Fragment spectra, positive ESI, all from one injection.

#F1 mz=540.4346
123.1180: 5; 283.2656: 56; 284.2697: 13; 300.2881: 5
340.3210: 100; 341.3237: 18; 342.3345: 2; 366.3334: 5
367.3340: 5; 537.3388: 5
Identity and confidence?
Likely formula C31H57NO6 ([M+H]+, ion C31H58NO6+). Likely class: Fatty Acyls. Estimated probability 0.80. tR 3.4 min.
Peaks: 366.3334 C23H44NO2+; 340.3210 C21H42NO2+; 300.2881 C18H38NO2+; 283.2656 C18H35O2+; 123.1180 C9H15+
Candidates for C31H57NO6 [M+H]+, with the chance of each: CCCCCCCCCCCCCCCC(=O)OCCN1C(C)(C)CC(OC(=O)CCC(=O)O)CC1(C)C (in silico) (23%); something else (77%)

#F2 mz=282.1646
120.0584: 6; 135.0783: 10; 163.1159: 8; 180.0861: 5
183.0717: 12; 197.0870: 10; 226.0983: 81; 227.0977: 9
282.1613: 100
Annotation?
Tentatively 2-(benzotriazol-2-yl)-6-tert-butyl-4-methylphenol, Cc1cc(-n2nc3ccccc3n2)c(O)c(C(C)(C)C)c1 (C17H19N3O, [M+H]+). Likely class: Azoles. Estimated probability 0.52. tR 4.4 min.
Peaks: 282.1613 C17H20N3O+ (precursor); 226.0983 C13H12N3O+ (loss of C4H8)
Candidates for C17H19N3O [M+H]+, with the chance of each: 2-(benzotriazol-2-yl)-6-tert-butyl-4-methylphenol, Cc1cc(-n2nc3ccccc3n2)c(O)c(C(C)(C)C)c1 (52%); 2-(benzotriazol-2-yl)-6-tert-butyl-3-methylphenol, Cc1ccc(C(C)(C)C)c(O)c1-n1nc2ccccc2n1 (5%); 2-(benzotriazol-2-yl)-4-tert-butyl-6-methylphenol, Cc1cc(C(C)(C)C)cc(-n2nc3ccccc3n2)c1O (3%); 2-(benzotriazol-2-yl)-5-tert-butyl-4-methylphenol, Cc1cc(-n2nc3ccccc3n2)c(O)cc1C(C)(C)C (3%); something else (37%)

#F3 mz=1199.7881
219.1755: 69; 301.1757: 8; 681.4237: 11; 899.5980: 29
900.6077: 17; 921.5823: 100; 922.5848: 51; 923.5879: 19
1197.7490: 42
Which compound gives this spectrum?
Tentatively Antioxidant 1010, CC(C)(C)c1cc(CCC(=O)OCC(COC(=O)CCc2cc(C(C)(C)C)c(O)c(C(C)(C)C)c2)(COC(=O)CCc2cc(C(C)(C)C)c(O)c(C(C)(C)C)c2)COC(=O)CCc2cc(C(C)(C)C)c(O)c(C(C)(C)C)c2)cc(C(C)(C)C)c1O (C73H108O12, [M+Na]+). Estimated probability 0.69. tR 6.2 min.
Peaks: 301.1757 C17H26NaO3+; 219.1755 C15H23O+
Candidates for C73H108O12 [M+Na]+, with the chance of each: Antioxidant 1010, CC(C)(C)c1cc(CCC(=O)OCC(COC(=O)CCc2cc(C(C)(C)C)c(O)c(C(C)(C)C)c2)(COC(=O)CCc2cc(C(C)(C)C)c(O)c(C(C)(C)C)c2)COC(=O)CCc2cc(C(C)(C)C)c(O)c(C(C)(C)C)c2)cc(C(C)(C)C)c1O (69%); something else (31%)

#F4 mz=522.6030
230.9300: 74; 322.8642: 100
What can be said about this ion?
Best ion formula, uncertain: C36H76N+. This scan alone may not settle the call. tR 7.9 min.

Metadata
Study organism: Multiple
Instrument: micrOTOF-Q II
Preparation in this study: Ethyl acetate extracts of isolate cultures; LC-MS on micrOTOF-Q II.
Sample metadata: strain: isolate 217; medium: high phosphate medium with root exudate; extract: ethyl acetate; treatment: root exudate added
